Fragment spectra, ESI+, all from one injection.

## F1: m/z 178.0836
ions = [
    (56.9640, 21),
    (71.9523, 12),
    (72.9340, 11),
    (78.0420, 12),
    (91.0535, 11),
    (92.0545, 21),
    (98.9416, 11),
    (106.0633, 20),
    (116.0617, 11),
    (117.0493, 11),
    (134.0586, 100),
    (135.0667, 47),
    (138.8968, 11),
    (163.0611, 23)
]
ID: Ion C10H12NO2+, likely [M+H]+ of C10H11NO2; structure open. This scan alone may not settle the call. Retention time: 4.3 min.
Peak assignments: 91.0535 C7H7+; 106.0633 C7H8N+; 116.0617 C9H8+•; 134.0586 C8H8NO+; 135.0667 C8H9NO+•; 163.0611 C9H9NO2+•
Ranked candidates for C10H11NO2 [M+H]+: 0.15 6-methoxy-3,4-dihydroisoquinolin-7-ol, COc1cc2c(cc1O)C=NCC2; 0.85 something else

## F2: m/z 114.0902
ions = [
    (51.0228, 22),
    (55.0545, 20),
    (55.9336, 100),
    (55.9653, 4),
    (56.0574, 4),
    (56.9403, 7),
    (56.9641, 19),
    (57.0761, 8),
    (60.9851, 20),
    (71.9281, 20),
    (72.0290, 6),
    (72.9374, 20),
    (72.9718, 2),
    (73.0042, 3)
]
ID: Likely inorganic or metal-containing ion. Retention time: 4.5 min.

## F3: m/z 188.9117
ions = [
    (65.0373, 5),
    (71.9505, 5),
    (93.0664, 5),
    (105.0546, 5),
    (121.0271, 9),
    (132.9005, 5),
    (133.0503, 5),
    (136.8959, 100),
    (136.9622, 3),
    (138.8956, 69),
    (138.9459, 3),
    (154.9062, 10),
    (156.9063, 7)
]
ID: Likely inorganic or metal-containing ion. Retention time: 4.8 min.

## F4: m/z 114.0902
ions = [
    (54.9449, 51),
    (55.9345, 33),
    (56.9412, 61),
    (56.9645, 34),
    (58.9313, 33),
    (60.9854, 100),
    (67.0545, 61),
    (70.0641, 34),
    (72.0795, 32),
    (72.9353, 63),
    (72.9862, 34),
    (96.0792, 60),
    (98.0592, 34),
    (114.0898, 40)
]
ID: Ion C6H12NO+, likely [M+H]+ of C6H11NO; structure open. Much of the strong signal is not assigned to this ion. Retention time: 4.9 min.

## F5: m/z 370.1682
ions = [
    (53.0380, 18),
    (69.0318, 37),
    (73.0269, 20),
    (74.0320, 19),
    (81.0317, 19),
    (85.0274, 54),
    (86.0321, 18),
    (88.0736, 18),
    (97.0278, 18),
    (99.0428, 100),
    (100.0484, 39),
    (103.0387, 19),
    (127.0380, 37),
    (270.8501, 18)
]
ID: Tentative composition C14H28NO10+. Retention time: 5.1 min.
Peak assignments: 53.0380 C4H5+; 73.0269 C3H5O2+; 85.0274 C4H5O2+; 97.0278 C5H5O2+; 99.0428 C5H7O2+; 103.0387 C4H7O3+; 127.0380 C6H7O3+

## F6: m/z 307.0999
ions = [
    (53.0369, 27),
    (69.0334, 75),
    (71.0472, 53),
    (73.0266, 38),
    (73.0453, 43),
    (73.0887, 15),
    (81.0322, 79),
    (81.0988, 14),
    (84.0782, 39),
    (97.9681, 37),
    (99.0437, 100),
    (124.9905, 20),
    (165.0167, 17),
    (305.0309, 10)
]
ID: Ion C12H19O9+, likely [M+H]+ of C12H18O9; structure open. Retention time: 5.1 min.

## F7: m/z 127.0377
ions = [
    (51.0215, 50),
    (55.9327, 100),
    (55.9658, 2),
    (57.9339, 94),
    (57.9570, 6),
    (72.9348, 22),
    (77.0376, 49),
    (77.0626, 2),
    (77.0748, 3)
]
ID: Tentative composition C6H7O3+. This scan alone may not settle the call. Much of the strong signal is not assigned to this ion. Retention time: 5.2 min.

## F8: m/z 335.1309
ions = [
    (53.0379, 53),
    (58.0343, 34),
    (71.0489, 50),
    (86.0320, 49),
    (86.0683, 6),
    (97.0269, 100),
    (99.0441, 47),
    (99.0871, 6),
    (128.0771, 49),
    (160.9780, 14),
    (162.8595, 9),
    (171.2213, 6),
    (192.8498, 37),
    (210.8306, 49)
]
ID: Tentative composition C14H23O9+. Retention time: 5.2 min.
Peak assignments: 53.0379 C4H5+; 71.0489 C4H7O+; 97.0269 C5H5O2+; 99.0441 C5H7O2+
Ranked candidates for C14H22O9 [M+H]+: 0.15 COCC1OC(OC)C(OC(C)=O)C(OC(C)=O)C1OC(C)=O; 0.07 COC1OC(COC(C)=O)C(OC(C)=O)C(OC(C)=O)C1OC; 0.07 COC1C(COC(C)=O)OC(OC(C)=O)C(OC(C)=O)C1OC; 0.71 something else

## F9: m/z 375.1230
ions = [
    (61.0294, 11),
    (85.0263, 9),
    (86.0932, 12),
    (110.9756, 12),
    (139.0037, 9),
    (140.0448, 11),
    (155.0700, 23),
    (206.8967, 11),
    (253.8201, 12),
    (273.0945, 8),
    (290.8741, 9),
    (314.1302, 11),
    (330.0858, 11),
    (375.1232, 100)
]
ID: Tentative composition C14H24NaO10+. This scan alone may not settle the call. Retention time: 5.2 min.

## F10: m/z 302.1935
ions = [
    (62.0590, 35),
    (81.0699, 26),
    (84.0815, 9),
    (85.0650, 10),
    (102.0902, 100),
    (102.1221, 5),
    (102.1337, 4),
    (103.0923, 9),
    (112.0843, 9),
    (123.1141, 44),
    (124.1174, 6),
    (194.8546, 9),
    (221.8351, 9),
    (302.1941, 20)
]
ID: Ion C15H28NO5+, likely [M+H]+ of C15H27NO5; structure open. This scan alone may not settle the call. Retention time: 5.3 min.
Peak assignments: 62.0590 C2H8NO+; 81.0699 C6H9+; 85.0650 C5H9O+; 102.0902 C5H12NO+; 302.1941 C15H28NO5+ (precursor)
Ranked candidates for C15H27NO5 [M+H]+: 0.16 CC1(C)CC(OC(=O)CCC(=O)O)CC(C)(C)N1CCO; 0.84 something else

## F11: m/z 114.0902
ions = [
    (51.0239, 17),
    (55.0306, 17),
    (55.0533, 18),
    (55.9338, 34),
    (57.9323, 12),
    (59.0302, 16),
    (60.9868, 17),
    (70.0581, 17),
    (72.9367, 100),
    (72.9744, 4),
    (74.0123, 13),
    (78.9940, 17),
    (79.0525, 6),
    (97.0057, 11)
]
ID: Ion formula C6H12NO+; adduct and structure open. This scan alone may not settle the call. Much of the strong signal is not assigned to this ion. Retention time: 5.6 min.

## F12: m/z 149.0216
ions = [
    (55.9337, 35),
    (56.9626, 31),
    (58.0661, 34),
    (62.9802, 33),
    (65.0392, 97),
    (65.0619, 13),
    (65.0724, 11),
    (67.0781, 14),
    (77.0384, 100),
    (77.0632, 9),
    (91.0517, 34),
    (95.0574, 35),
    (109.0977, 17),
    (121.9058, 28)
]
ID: Tentative composition C8H5O3+. Much of the strong signal is not assigned to this ion. Retention time: 5.6 min.

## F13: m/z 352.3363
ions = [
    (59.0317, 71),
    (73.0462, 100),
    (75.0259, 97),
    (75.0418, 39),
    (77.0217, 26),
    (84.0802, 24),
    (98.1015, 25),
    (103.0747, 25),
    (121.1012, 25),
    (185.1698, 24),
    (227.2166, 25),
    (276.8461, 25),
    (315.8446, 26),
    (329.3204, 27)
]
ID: Low-mass fragments fit 121.1012 C9H13+, 84.0802 C5H10N+, 77.0217 C2H5O3+. Retention time: 5.6 min.

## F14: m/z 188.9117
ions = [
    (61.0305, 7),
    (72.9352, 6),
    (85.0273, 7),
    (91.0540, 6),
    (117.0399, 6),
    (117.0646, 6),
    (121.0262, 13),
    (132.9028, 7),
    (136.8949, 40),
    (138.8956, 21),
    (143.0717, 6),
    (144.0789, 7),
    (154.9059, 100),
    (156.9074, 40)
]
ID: Likely inorganic or metal-containing ion. Retention time: 5.7 min.

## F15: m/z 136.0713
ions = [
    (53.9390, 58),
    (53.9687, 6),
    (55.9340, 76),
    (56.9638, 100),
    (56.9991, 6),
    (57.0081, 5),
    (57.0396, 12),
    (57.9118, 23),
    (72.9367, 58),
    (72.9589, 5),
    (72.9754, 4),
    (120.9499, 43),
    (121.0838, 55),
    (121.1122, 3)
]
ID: Tentative composition C6H11NNaO+. This ion alone may not settle the call. Much of the strong signal is not assigned to this ion. Retention time: 6.0 min.

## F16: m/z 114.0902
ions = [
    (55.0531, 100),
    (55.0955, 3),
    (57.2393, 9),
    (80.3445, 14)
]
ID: Ion formula C6H12NO+; adduct and structure open. This scan alone may not settle the call. Retention time: 6.0 min.
Peak assignments: 55.0531 C4H7+

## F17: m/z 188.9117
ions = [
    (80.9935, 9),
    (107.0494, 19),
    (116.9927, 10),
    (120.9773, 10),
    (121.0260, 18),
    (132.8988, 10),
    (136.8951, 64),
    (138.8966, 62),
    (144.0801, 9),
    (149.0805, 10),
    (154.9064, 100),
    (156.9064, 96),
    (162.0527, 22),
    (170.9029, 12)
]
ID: Likely inorganic or metal-containing ion. Retention time: 6.2 min.

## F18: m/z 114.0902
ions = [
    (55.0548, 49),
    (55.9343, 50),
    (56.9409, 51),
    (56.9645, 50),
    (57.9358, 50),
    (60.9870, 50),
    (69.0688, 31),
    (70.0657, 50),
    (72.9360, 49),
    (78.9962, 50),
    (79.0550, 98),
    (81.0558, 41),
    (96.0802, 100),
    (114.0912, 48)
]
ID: Ion C6H12NO+, likely [M+H]+ of C6H11NO; structure open. Retention time: 6.3 min.

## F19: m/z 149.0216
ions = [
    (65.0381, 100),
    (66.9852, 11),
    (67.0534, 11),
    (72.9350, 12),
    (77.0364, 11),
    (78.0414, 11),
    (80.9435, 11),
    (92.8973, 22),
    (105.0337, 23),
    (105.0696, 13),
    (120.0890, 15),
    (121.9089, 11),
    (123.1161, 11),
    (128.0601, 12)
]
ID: Tentative composition C8H5O3+. Much of the strong signal is not assigned to this ion. Retention time: 6.3 min.

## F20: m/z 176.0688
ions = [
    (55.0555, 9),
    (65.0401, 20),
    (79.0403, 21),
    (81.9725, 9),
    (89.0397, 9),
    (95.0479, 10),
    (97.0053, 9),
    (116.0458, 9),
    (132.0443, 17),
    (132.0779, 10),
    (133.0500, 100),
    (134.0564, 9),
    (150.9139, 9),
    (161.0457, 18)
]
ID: Ion C10H10NO2+, likely [M+H]+ of C10H9NO2; structure open. Retention time: 6.5 min.
Peak assignments: 79.0403 C5H5N+•; 95.0479 C6H7O+; 132.0443 C8H6NO+; 133.0500 C8H7NO+•; 161.0457 C9H7NO2+•

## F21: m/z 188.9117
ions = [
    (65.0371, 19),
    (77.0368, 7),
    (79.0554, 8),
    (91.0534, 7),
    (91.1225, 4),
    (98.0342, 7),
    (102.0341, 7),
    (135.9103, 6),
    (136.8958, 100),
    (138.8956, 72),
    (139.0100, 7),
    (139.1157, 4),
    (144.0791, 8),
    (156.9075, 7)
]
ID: Likely inorganic or metal-containing ion. Retention time: 6.6 min.

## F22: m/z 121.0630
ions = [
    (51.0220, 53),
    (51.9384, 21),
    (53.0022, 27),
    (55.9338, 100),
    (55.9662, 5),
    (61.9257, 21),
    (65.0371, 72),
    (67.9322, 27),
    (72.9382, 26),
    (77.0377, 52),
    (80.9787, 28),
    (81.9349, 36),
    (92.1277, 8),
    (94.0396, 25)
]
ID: Ion formula C8H9O+; adduct and structure open. This scan alone may not settle the call. Much of the strong signal is not assigned to this ion. Retention time: 6.8 min.

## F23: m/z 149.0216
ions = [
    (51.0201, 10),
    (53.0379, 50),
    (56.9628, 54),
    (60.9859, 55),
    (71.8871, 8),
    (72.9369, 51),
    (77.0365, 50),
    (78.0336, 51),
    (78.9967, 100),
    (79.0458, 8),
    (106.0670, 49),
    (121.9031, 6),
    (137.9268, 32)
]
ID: Tentative composition C8H5O3+. This scan alone may not settle the call. Much of the strong signal is not assigned to this ion. Retention time: 6.8 min.

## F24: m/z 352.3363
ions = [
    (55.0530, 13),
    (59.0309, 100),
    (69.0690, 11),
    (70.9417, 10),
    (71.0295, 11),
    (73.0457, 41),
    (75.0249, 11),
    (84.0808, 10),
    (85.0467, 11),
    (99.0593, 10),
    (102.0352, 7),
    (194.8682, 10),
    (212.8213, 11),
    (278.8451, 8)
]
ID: Low-mass fragments fit 84.0808 C5H10N+, 69.0690 C5H9+, 55.0530 C4H7+. Retention time: 7.0 min.

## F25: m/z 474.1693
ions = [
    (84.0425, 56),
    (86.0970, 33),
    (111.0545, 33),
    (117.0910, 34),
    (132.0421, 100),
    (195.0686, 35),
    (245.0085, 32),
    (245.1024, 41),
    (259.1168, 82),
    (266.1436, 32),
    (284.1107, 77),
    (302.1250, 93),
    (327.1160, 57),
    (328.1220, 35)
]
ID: Ion C20H24N7O7+, likely [M+H]+ of C20H23N7O7; structure open. This scan alone may not settle the call. Retention time: 7.3 min.
Peak assignments: 111.0545 C5H7N2O+; 117.0910 C6H13O2+; 132.0421 C6H4N4+•; 328.1220 C12H18N5O6+
Ranked candidates for C20H23N7O7 [M+H]+: 0.30 Folinic acid, Nc1nc(=O)c2c([nH]1)NCC(CNc1ccc(C(=O)NC(CCC(=O)O)C(=O)O)cc1)N2C=O; 0.20 CN1C(=O)c2nc(N)nc(=O)n2CC1CNc1ccc(C(=O)NC(CCC(=O)O)C(=O)O)cc1; 0.07 Nc1nc(O)c2c(n1)NC(CNc1ccc(C(=O)NC(CCC(=O)O)C(=O)O)cc1)CN2C=O; 0.04 Nc1nc2c(c(=O)n1C=O)NC(CNc1ccc(C(=O)NC(CCC(=O)O)C(=O)O)cc1)CN2; 0.39 something else

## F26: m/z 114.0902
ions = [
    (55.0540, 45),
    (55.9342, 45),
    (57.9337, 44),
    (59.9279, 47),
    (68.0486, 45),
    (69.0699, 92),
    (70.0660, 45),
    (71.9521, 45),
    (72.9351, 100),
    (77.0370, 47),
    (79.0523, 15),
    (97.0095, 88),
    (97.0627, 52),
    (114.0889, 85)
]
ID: Precursor loses NH3 to 97.0627, H2O + NH3 to 79.0523, CH3NO to 69.0699, C2H6O to 68.0486. Low-mass fragments fit 69.0699 C5H9+, 68.0486 C4H6N+, 55.0540 C4H7+. Retention time: 7.5 min.

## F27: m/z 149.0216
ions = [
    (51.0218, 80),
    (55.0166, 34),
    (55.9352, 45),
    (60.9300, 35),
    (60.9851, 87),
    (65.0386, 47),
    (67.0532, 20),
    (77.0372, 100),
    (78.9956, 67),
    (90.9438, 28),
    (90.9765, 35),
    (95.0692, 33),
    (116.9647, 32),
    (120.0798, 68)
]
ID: Low-mass fragments fit 77.0372 C6H5+, 65.0386 C5H5+, 55.0166 C3H3O+, 51.0218 C4H3+. Retention time: 8.2 min.

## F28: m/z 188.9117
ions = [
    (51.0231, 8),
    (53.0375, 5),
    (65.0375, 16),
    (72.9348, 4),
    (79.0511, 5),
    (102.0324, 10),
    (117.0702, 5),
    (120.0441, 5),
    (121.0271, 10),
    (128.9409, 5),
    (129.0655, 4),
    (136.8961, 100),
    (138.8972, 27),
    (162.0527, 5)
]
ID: Likely inorganic or metal-containing ion. Retention time: 8.3 min.

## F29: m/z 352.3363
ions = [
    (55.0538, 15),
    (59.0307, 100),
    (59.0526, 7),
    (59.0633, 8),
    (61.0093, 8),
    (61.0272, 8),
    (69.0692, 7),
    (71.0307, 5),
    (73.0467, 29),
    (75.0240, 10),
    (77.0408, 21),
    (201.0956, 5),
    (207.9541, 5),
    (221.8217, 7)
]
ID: Low-mass fragments fit 69.0692 C5H9+, 61.0272 C2H5O2+, 55.0538 C4H7+. Retention time: 8.4 min.

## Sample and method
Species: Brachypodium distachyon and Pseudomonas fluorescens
Mass spectrometer: 6520 Quadrupole Time-of-Flight LC/MS
Preparation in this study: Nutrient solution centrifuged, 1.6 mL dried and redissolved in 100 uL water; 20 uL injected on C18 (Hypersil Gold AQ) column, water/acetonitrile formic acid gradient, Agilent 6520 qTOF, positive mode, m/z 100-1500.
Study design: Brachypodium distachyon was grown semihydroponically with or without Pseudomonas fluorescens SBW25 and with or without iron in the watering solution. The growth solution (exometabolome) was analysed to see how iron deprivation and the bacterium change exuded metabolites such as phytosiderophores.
Run details: material: plant growth solution; strain: Bd21 and SBW25
Title: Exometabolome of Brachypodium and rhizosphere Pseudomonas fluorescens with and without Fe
